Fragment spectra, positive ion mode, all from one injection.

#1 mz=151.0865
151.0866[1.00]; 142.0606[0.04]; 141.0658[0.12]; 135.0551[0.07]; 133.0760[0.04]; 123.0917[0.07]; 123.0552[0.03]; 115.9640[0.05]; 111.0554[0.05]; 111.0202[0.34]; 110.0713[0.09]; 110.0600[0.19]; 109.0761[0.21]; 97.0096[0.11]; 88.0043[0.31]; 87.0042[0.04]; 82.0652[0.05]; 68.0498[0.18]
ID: Ion formula probably C8H11N2O+. Retention time: 702 s.

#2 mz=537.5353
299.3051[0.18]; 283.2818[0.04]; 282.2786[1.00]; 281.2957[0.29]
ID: Tentatively N-[2-(hexadecanoylamino)ethyl]hexadecanamide, CCCCCCCCCCCCCCCC(=O)NCCNC(=O)CCCCCCCCCCCCCCC or a related isomer (C34H68N2O2, [M+H]+). Retention time: 697 s.
Annotated peaks: 281.2957 C18H37N2+; 282.2786 C18H36NO+; 299.3051 C18H39N2O+
Chance of each structure for C34H68N2O2 [M+H]+: 67% N-[2-(hexadecanoylamino)ethyl]hexadecanamide, CCCCCCCCCCCCCCCC(=O)NCCNC(=O)CCCCCCCCCCCCCCC; 33% other

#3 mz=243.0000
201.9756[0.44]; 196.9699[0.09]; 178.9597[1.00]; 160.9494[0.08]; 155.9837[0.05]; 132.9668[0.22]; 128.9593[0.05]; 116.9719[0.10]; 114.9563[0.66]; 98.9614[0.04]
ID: Reads as inorganic or metal-containing ion. Retention time: 689 s.

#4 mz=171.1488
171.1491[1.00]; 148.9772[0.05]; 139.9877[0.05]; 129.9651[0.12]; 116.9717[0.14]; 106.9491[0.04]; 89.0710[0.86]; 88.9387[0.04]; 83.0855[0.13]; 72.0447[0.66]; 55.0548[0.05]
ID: Tentatively 3-Cyclohexyl-1,1-dimethylurea, CN(C)C(=O)NC1CCCCC1 (C9H18N2O, [M+H]+). Retention time: 691 s.
Annotated peaks: 55.0548 C4H7+; 72.0447 C3H6NO+; 83.0855 C6H11+; 89.0710 C3H9N2O+; 171.1491 C9H19N2O+ precursor
Chance of each structure for C9H18N2O [M+H]+: 52% 3-Cyclohexyl-1,1-dimethylurea, CN(C)C(=O)NC1CCCCC1; 48% other

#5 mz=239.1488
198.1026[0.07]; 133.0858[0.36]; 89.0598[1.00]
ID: Likely formula C10H22O6 ([M+H]+, ion C10H23O6+). Retention time: 703 s.
Annotated peaks: 89.0598 C4H9O2+; 133.0858 C6H13O3+
Chance of each structure for C10H22O6 [M+H]+: 47% pentaethylene glycol, OCCOCCOCCOCCOCCO; 53% other

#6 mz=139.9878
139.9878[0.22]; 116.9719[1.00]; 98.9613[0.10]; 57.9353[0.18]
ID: Reads as inorganic or metal-containing ion. Retention time: 691 s.

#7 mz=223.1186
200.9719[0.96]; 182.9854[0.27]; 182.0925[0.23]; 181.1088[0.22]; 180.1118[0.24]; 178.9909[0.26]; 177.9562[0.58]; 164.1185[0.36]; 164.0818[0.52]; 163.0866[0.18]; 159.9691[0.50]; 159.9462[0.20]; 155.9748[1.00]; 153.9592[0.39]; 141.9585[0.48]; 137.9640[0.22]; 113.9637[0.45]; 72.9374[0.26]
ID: Ion formula probably C9H19O6+. The call may need more than this one scan. Much of the strong signal is not assigned to this ion. Retention time: 702 s.

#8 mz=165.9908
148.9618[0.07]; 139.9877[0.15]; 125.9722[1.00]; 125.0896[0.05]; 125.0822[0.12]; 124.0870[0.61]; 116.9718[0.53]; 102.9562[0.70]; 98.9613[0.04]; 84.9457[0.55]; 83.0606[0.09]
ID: Reads as inorganic or metal-containing ion. Retention time: 696 s.

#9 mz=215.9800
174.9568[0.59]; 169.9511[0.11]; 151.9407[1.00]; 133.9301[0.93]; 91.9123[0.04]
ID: Reads as inorganic or metal-containing ion. Retention time: 693 s.

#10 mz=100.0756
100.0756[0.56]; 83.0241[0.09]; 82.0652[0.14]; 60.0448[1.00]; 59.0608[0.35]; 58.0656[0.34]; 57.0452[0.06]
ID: Likely formula C5H9NO ([M+H]+, ion C5H10NO+). Retention time: 704 s.
Annotated peaks: 58.0656 C3H8N+; 60.0448 C2H6NO+; 82.0652 C5H8N+; 100.0756 C5H10NO+ precursor
Chance of each structure for C5H9NO [M+H]+: 7% N-[(Z)-prop-1-enyl]acetamide, CC=CNC(C)=O; 5% N-prop-1-en-2-ylacetamide, C=C(C)NC(C)=O; 88% other

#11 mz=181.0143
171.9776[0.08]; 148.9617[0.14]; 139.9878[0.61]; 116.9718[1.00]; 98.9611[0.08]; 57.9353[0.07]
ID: Reads as inorganic or metal-containing ion. Retention time: 698 s.

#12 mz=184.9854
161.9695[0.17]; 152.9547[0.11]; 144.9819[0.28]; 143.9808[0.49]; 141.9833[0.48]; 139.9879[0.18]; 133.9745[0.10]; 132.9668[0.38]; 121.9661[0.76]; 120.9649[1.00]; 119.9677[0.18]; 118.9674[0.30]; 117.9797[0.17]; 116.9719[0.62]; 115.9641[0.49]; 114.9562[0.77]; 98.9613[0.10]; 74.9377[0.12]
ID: Reads as inorganic or metal-containing ion. Retention time: 689 s.

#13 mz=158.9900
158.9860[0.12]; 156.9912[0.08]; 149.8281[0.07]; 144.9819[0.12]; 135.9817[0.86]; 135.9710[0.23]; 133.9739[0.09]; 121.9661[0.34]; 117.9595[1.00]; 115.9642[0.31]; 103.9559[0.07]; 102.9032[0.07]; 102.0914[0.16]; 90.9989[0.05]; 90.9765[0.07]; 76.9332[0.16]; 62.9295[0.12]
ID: Reads as inorganic or metal-containing ion. Retention time: 697 s.

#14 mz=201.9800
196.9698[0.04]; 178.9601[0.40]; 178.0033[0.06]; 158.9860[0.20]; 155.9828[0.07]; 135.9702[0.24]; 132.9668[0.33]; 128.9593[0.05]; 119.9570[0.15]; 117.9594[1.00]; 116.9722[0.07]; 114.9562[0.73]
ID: Reads as inorganic or metal-containing ion. Retention time: 689 s.

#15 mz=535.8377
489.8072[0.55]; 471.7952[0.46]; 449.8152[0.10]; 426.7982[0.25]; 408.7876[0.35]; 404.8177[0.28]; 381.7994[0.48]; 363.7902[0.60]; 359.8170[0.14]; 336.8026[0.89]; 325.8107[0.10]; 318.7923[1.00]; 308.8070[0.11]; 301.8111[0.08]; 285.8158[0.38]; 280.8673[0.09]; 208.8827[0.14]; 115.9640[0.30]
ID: Reads as inorganic or metal-containing ion. Retention time: 699 s.

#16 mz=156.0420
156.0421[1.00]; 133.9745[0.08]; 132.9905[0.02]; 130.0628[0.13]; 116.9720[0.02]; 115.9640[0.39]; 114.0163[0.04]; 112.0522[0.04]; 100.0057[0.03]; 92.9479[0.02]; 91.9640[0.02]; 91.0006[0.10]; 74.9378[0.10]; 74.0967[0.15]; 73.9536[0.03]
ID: Reads as inorganic or metal-containing ion. This scan alone may not settle the call. Retention time: 692 s.

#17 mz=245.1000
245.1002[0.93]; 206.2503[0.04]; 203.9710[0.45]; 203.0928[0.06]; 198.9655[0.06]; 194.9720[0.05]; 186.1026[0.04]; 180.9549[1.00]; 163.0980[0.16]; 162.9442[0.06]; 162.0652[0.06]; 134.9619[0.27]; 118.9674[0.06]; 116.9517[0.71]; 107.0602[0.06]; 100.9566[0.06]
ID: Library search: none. No formula scored well. Small ions: 163.0980 C8H11N4+, 107.0602 C6H7N2+. Retention time: 701 s.

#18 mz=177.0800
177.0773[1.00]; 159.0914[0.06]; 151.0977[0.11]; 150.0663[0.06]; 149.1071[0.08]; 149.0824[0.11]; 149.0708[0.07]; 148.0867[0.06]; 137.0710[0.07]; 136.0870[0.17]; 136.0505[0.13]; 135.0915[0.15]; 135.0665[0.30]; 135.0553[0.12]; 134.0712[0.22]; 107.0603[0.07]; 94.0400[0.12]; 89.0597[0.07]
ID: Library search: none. No formula scored well. Retention time: 703 s.

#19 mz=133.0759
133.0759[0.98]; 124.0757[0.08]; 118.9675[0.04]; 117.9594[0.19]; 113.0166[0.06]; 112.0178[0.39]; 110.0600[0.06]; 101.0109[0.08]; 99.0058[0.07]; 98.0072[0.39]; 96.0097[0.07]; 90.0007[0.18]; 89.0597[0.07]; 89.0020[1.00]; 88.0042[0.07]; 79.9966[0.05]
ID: Ion formula C8H9N2+; adduct and structure open. Possibly formed in the source. Much of the strong signal is not assigned to this ion. Retention time: 704 s.

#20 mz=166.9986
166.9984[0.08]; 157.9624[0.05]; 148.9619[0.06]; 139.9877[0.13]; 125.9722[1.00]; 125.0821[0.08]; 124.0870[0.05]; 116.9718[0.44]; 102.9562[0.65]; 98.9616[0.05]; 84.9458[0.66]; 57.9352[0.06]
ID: Reads as inorganic or metal-containing ion. Retention time: 695 s.

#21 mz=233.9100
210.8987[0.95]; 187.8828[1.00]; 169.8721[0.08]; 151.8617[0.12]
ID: Reads as inorganic or metal-containing ion. Retention time: 694 s.

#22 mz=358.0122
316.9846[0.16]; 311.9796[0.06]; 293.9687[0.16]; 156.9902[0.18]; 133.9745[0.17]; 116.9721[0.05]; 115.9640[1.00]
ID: Reads as inorganic or metal-containing ion. Retention time: 694 s.

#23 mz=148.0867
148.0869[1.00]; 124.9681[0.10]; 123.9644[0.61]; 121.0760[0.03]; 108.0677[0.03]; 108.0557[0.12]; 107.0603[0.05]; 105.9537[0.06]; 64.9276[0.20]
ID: Likely formula C8H9N3 ([M+H]+, ion C8H10N3+). Retention time: 702 s.

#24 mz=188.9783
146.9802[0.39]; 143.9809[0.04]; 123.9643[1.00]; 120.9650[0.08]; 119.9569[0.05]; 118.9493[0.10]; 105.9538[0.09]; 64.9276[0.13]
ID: Reads as inorganic or metal-containing ion. Retention time: 696 s.

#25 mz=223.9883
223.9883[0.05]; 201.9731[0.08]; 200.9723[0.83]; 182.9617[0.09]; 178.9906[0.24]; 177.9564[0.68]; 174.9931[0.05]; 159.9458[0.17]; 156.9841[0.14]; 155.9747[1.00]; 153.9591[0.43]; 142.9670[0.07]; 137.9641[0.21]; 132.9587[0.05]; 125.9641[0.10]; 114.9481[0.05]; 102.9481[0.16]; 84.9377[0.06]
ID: Reads as inorganic or metal-containing ion. Retention time: 704 s.

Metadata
Organism or sample type: Mus musculus
Acquired on: Q Exactive
Sample: extract: methanol-water (4:1); material: serum; treatment: sleep deprivation; strain: C57BL/6N; method: C18 reverse phase, positive mode, Q Exactive
Dataset: ONR Primary - plasma
